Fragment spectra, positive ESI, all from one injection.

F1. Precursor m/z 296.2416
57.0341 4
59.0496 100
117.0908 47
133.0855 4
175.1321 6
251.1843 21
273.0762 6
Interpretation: Ion C14H34NO5+, likely [M+NH4]+ of C14H30O5; structure open. (p = 0.71). Elutes at 879 s.
Chance of each structure for C14H30O5 [M+NH4]+: CCOCC(C)OCC(C)OCC(C)OCC(C)O 27%; 2-[2-[2-(2-ethoxypropoxy)propoxy]propoxy]propan-1-ol, CCOC(C)COC(C)COC(C)COC(C)CO 8%; CCOCCCOCCCOCCCOCCCO (in silico) 3%; other 62%
Peak formulas, by exact mass: 57.0341 C3H5O+; 59.0496 C3H7O+; 117.0908 C6H13O2+; 133.0855 C6H13O3+; 251.1843 C12H27O5+ loss of C2H7N

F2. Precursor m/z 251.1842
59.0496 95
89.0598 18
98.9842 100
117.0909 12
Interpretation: Ion formula C12H27O5+; adduct and structure open. (p = 0.96). Elutes at 888 s.
Peak formulas, by exact mass: 59.0496 C3H7O+; 89.0598 C4H9O2+; 117.0909 C6H13O2+

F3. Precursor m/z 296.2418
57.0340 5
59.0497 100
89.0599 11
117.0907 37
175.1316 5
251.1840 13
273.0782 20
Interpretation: Ion C14H34NO5+, likely [M+NH4]+ of C14H30O5; structure open. (p = 0.71). Elutes at 890 s.
Chance of each structure for C14H30O5 [M+NH4]+: CCOCC(C)OCC(C)OCC(C)OCC(C)O 27%; 2-[2-[2-(2-ethoxypropoxy)propoxy]propoxy]propan-1-ol, CCOC(C)COC(C)COC(C)COC(C)CO 8%; CCOCCCOCCCOCCCOCCCO (in silico) 3%; other 62%
Peak formulas, by exact mass: 57.0340 C3H5O+; 59.0497 C3H7O+; 89.0599 C4H9O2+; 117.0907 C6H13O2+; 251.1840 C12H27O5+ loss of C2H7N

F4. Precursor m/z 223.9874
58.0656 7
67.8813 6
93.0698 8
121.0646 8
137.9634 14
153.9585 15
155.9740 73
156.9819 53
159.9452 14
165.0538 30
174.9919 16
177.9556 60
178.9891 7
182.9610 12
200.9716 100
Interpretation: Reads as inorganic or metal-containing ion. (p = 0.80). Elutes at 896 s.

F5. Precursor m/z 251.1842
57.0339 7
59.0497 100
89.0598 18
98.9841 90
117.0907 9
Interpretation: Tentatively Tetrapropylene glycol, CC(O)COC(C)COC(C)COC(C)CO or a related isomer (C12H26O5, [M+H]+). (p = 0.51). Elutes at 899 s.
Chance of each structure for C12H26O5 [M+H]+: Tetrapropylene glycol, CC(O)COC(C)COC(C)COC(C)CO 41%; 3-[3-[3-(3-hydroxypropoxy)propoxy]propoxy]propan-1-ol, OCCCOCCCOCCCOCCCO 10%; CC(O)COCC(C)OC(C)COCC(C)O 6%; CC(O)COC(C)COCC(C)OCC(C)O 6%; 1-[2-[2-(2-hydroxypropoxy)propoxy]propoxy]propan-2-ol, CC(O)COCC(C)OCC(C)OCC(C)O 6%; other 31%
Peak formulas, by exact mass: 57.0339 C3H5O+; 59.0497 C3H7O+; 89.0598 C4H9O2+; 117.0907 C6H13O2+

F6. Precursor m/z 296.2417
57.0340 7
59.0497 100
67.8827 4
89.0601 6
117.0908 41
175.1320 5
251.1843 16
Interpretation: Ion C14H34NO5+, likely [M+NH4]+ of C14H30O5; structure open. (p = 0.71). Elutes at 900 s.
Chance of each structure for C14H30O5 [M+NH4]+: CCOCC(C)OCC(C)OCC(C)OCC(C)O 27%; 2-[2-[2-(2-ethoxypropoxy)propoxy]propoxy]propan-1-ol, CCOC(C)COC(C)COC(C)COC(C)CO 8%; CCOCCCOCCCOCCCOCCCO (in silico) 3%; other 62%
Peak formulas, by exact mass: 57.0340 C3H5O+; 59.0497 C3H7O+; 89.0601 C4H9O2+; 117.0908 C6H13O2+; 251.1843 C12H27O5+ loss of C2H7N

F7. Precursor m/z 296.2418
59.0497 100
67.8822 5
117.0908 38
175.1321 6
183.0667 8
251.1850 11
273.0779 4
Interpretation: Best ion formula, uncertain: C14H34NO5+. (p = 0.71). Elutes at 911 s.
Chance of each structure for C14H30O5 [M+NH4]+: CCOCC(C)OCC(C)OCC(C)OCC(C)O 27%; 2-[2-[2-(2-ethoxypropoxy)propoxy]propoxy]propan-1-ol, CCOC(C)COC(C)COC(C)COC(C)CO 8%; CCOCCCOCCCOCCCOCCCO (in silico) 3%; other 62%
Peak formulas, by exact mass: 59.0497 C3H7O+; 117.0908 C6H13O2+; 251.1850 C12H27O5+ loss of C2H7N

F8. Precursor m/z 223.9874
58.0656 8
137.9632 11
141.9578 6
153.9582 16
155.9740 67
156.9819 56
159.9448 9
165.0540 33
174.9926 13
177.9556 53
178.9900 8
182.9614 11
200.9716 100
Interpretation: Reads as inorganic or metal-containing ion. (p = 0.80). Elutes at 917 s.

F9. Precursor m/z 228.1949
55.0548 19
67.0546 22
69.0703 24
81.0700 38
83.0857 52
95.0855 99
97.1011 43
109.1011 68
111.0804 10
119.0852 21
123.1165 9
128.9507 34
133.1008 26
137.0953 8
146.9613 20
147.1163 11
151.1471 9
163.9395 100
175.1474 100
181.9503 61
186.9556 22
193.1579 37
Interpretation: Ion formula C13H26NO2+; adduct and structure open. (p = 1.00). Elutes at 917 s.
Peak formulas, by exact mass: 55.0548 C4H7+; 67.0546 C5H7+; 69.0703 C5H9+; 81.0700 C6H9+; 83.0857 C6H11+; 95.0855 C7H11+; 97.1011 C7H13+; 109.1011 C8H13+; 111.0804 C7H11O+; 119.0852 C9H11+; 123.1165 C9H15+; 133.1008 C10H13+ loss of C3H13NO2; 147.1163 C11H15+ loss of C2H11NO2; 151.1471 C11H19+ loss of C2H7NO2; 175.1474 C13H19+ loss of 2 H2O + NH3; 193.1579 C13H21O+ loss of H2O + NH3

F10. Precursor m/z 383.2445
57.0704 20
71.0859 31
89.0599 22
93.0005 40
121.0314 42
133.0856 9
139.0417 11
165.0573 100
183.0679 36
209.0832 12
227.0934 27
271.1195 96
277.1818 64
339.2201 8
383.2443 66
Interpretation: Best ion formula, uncertain: C18H39O6S+. Possibly formed in the source. (p = 0.78). Elutes at 920 s.
Peak formulas, by exact mass: 57.0704 C4H9+; 71.0859 C5H11+; 89.0599 C4H9O2+; 93.0005 C2H5O2S+; 121.0314 C4H9O2S+; 133.0856 C6H13O3+; 139.0417 C4H11O3S+; 165.0573 C6H13O3S+; 183.0679 C6H15O4S+; 209.0832 C8H17O4S+; 227.0934 C8H19O5S+; 271.1195 C10H23O6S+; 277.1818 C14H29O3S+; 339.2201 C16H35O5S+ loss of C2H4O; 383.2443 precursor

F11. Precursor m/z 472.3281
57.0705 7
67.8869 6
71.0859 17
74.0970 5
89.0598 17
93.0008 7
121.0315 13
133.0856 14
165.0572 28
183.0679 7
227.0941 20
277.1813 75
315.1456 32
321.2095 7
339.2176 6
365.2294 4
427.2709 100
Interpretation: Ion C22H50NO7S+, likely [M+NH4]+ of C22H46O7S; structure open. (p = 0.80). Elutes at 922 s.
Chance of each structure for C22H46O7S [M+NH4]+: CCCCCCCCCCS(=O)(=O)CCOCCOCCOCCOCCOCC (in silico) 16%; other 84%
Peak formulas, by exact mass: 57.0705 C4H9+; 71.0859 C5H11+; 89.0598 C4H9O2+; 93.0008 C2H5O2S+; 121.0315 C4H9O2S+; 133.0856 C6H13O3+; 165.0572 C6H13O3S+; 183.0679 C6H15O4S+; 227.0941 C8H19O5S+; 315.1456 C12H27O7S+; 427.2709 C20H43O7S+ loss of C2H7N

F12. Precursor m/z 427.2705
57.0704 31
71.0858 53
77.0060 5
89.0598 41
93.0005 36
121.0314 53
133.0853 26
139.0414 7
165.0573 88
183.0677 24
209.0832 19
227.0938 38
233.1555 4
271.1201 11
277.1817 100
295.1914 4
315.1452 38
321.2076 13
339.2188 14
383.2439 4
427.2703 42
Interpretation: Ion C20H43O7S+, likely [M+H]+ of C20H42O7S; structure open. (p = 0.80). Elutes at 923 s.
Peak formulas, by exact mass: 57.0704 C4H9+; 71.0858 C5H11+; 77.0060 C2H5OS+; 89.0598 C4H9O2+; 93.0005 C2H5O2S+; 121.0314 C4H9O2S+; 133.0853 C6H13O3+; 139.0414 C4H11O3S+; 165.0573 C6H13O3S+; 183.0677 C6H15O4S+; 209.0832 C8H17O4S+; 227.0938 C8H19O5S+; 271.1201 C10H23O6S+; 277.1817 C14H29O3S+; 321.2076 C16H33O4S+; 339.2188 C16H35O5S+ loss of C4H8O2; 383.2439 C18H39O6S+ loss of C2H4O; 427.2703 precursor

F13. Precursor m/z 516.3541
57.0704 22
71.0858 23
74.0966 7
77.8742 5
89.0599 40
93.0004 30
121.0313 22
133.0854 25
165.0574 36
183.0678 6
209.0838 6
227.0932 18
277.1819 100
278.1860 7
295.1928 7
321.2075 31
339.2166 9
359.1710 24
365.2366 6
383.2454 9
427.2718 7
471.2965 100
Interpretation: Ion C24H54NO8S+, likely [M+NH4]+ of C24H50O8S; structure open. (p = 0.89). Elutes at 925 s.
Chance of each structure for C24H50O8S [M+NH4]+: CCCCCCCCCCS(=O)(=O)CCOCCOCCOCCOCCOCCOCC (in silico) 16%; other 84%
Peak formulas, by exact mass: 57.0704 C4H9+; 71.0858 C5H11+; 89.0599 C4H9O2+; 93.0004 C2H5O2S+; 121.0313 C4H9O2S+; 133.0854 C6H13O3+; 165.0574 C6H13O3S+; 183.0678 C6H15O4S+; 209.0838 C8H17O4S+; 295.1928 C14H31O4S+; 383.2454 C18H39O6S+; 427.2718 C20H43O7S+ loss of C4H11NO; 471.2965 C22H47O8S+ loss of C2H7N

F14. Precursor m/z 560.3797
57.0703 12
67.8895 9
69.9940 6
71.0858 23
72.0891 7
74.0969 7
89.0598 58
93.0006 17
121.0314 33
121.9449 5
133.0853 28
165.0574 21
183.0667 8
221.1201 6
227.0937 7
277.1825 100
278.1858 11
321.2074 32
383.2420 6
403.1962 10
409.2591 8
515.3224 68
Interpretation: Ion C26H58NO9S+, likely [M+NH4]+ of C26H54O9S; structure open. (p = 0.83). Elutes at 925 s.
Chance of each structure for C26H54O9S [M+NH4]+: CCCCCCCCCCS(=O)(=O)CCOCCOCCOCCOCCOCCOCCOCC (in silico) 9%; CCCCCCCCCCCCS(=O)(=O)OCCOCCOCCOCCOCCOCCOCC (in silico) 6%; other 85%
Peak formulas, by exact mass: 57.0703 C4H9+; 71.0858 C5H11+; 89.0598 C4H9O2+; 93.0006 C2H5O2S+; 121.0314 C4H9O2S+; 133.0853 C6H13O3+; 165.0574 C6H13O3S+; 221.1201 C10H21O3S+; 277.1825 C14H29O3S+; 515.3224 C24H51O9S+ loss of C2H7N

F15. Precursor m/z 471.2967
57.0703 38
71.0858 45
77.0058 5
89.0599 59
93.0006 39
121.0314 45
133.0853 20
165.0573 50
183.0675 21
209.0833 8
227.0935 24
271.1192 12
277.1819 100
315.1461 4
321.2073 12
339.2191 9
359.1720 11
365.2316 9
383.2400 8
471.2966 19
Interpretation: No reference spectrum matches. No confident formula. Low-mass fragments fit 89.0599 C4H9O2+, 71.0858 C5H11+, 57.0703 C4H9+. Commonly read as 89.0599 (polyethylene glycol unit), though other structures fit. Elutes at 926 s.

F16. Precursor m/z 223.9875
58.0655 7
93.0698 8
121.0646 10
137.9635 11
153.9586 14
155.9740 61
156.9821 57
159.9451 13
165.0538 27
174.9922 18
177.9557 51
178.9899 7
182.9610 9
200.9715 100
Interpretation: Reads as inorganic or metal-containing ion. (p = 0.80). Elutes at 928 s.

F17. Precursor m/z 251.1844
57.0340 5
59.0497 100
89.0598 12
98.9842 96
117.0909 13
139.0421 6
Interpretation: Tentatively Tetrapropylene glycol, CC(O)COC(C)COC(C)COC(C)CO or a related isomer (C12H26O5, [M+H]+). Likely class: Organooxygen compounds. (p = 0.51). Elutes at 928 s.
Chance of each structure for C12H26O5 [M+H]+: Tetrapropylene glycol, CC(O)COC(C)COC(C)COC(C)CO 41%; 3-[3-[3-(3-hydroxypropoxy)propoxy]propoxy]propan-1-ol, OCCCOCCCOCCCOCCCO 10%; CC(O)COCC(C)OC(C)COCC(C)O 6%; CC(O)COC(C)COCC(C)OCC(C)O 6%; 1-[2-[2-(2-hydroxypropoxy)propoxy]propoxy]propan-2-ol, CC(O)COCC(C)OCC(C)OCC(C)O 6%; other 31%
Peak formulas, by exact mass: 57.0340 C3H5O+; 59.0497 C3H7O+; 89.0598 C4H9O2+; 117.0909 C6H13O2+

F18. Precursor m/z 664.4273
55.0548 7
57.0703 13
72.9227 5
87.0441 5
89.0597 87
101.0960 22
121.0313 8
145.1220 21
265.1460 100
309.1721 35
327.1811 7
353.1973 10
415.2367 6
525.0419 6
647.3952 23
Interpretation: Best ion formula, uncertain: C30H66NO12S+. (p = 0.68). Elutes at 932 s.
Chance of each structure for C30H62O12S [M+NH4]+: CCCCCCCCS(=O)(=O)OCCOCCOCCOCCOCCOCCOCCOCCOCCOCCCC (in silico) 7%; CCCCCCS(=O)(=O)CCOCCOCCOCCOCCOCCOCCOCCOCCOCCOCCCC (in silico) 6%; other 87%
Peak formulas, by exact mass: 55.0548 C4H7+; 57.0703 C4H9+; 87.0441 C4H7O2+; 89.0597 C4H9O2+; 101.0960 C6H13O+; 121.0313 C4H9O2S+; 145.1220 C8H17O2+; 265.1460 C12H25O4S+; 309.1721 C14H29O5S+; 353.1973 C16H33O6S+; 415.2367 C18H39O8S+

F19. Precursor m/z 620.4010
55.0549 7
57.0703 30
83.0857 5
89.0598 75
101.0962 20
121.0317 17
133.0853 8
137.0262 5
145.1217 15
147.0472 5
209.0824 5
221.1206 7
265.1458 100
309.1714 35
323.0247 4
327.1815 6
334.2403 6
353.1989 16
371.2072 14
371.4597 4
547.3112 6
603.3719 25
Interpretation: Ion C28H62NO11S+, likely [M+NH4]+ of C28H58O11S; structure open. (p = 0.79). Elutes at 932 s.
Chance of each structure for C28H58O11S [M+NH4]+: CCCCCCS(=O)(=O)CCOCCOCCOCCOCCOCCOCCOCCOCCOCCCC (in silico) 12%; CCCCCCCCS(=O)(=O)OCCOCCOCCOCCOCCOCCOCCOCCOCCCC (in silico) 4%; CCCCOCCOCCOCCOCCOCCOCCOCCCCS(=O)(=O)CCOCCOCCCC (in silico) 3%; other 81%
Peak formulas, by exact mass: 55.0549 C4H7+; 57.0703 C4H9+; 83.0857 C6H11+; 89.0598 C4H9O2+; 101.0962 C6H13O+; 121.0317 C4H9O2S+; 133.0853 C6H13O3+; 137.0262 C4H9O3S+; 145.1217 C8H17O2+; 147.0472 C6H11O2S+; 221.1206 C10H21O3S+; 265.1458 C12H25O4S+; 334.2403 C17H36NO3S+

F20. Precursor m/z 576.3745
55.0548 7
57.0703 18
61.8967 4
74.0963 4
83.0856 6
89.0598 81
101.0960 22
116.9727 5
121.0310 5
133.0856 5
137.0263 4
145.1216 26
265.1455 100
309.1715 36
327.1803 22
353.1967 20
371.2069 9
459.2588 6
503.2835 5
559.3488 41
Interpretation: Ion C26H58NO10S+, likely [M+NH4]+ of C26H54O10S; structure open. (p = 0.76). Elutes at 933 s.
Peak formulas, by exact mass: 55.0548 C4H7+; 57.0703 C4H9+; 83.0856 C6H11+; 89.0598 C4H9O2+; 101.0960 C6H13O+; 121.0310 C4H9O2S+; 133.0856 C6H13O3+; 137.0263 C4H9O3S+; 145.1216 C8H17O2+; 559.3488 C26H55O10S+ loss of NH3

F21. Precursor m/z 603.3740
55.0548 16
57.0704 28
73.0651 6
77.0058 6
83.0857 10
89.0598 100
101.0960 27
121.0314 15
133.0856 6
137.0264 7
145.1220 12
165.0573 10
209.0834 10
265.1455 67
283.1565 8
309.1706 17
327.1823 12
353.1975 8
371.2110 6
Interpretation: Best ion formula, uncertain: C28H59O11S+. Another ion of the same compound would help confirm this. (p = 0.78). Elutes at 933 s.
Peak formulas, by exact mass: 55.0548 C4H7+; 57.0704 C4H9+; 73.0651 C4H9O+; 77.0058 C2H5OS+; 83.0857 C6H11+; 89.0598 C4H9O2+; 101.0960 C6H13O+; 121.0314 C4H9O2S+; 133.0856 C6H13O3+; 137.0264 C4H9O3S+; 145.1220 C8H17O2+; 165.0573 C6H13O3S+; 209.0834 C8H17O4S+; 265.1455 C12H25O4S+; 283.1565 C12H27O5S+; 327.1823 C14H31O6S+; 353.1975 C16H33O6S+

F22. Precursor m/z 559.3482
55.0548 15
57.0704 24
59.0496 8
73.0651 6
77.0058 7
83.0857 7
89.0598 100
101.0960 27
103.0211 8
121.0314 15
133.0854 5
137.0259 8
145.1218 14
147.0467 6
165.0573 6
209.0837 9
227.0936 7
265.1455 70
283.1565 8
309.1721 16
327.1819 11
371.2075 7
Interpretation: Best ion formula, uncertain: C26H55O10S+. Another ion of the same compound would help confirm this. (p = 0.82). Elutes at 933 s.
Peak formulas, by exact mass: 55.0548 C4H7+; 57.0704 C4H9+; 59.0496 C3H7O+; 73.0651 C4H9O+; 77.0058 C2H5OS+; 83.0857 C6H11+; 89.0598 C4H9O2+; 101.0960 C6H13O+; 103.0211 C4H7OS+; 121.0314 C4H9O2S+; 133.0854 C6H13O3+; 137.0259 C4H9O3S+; 145.1218 C8H17O2+; 147.0467 C6H11O2S+; 165.0573 C6H13O3S+; 209.0837 C8H17O4S+; 227.0936 C8H19O5S+; 265.1455 C12H25O4S+; 283.1565 C12H27O5S+; 309.1721 C14H29O5S+; 327.1819 C14H31O6S+

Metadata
Organism: Arcticibacterium luteifluviistationis
Acquired on: Q Exactive Plus
Preparation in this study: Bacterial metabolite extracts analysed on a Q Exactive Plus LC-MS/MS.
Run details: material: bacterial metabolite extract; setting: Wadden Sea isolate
Study: microbeMASST submission MPI Bremen
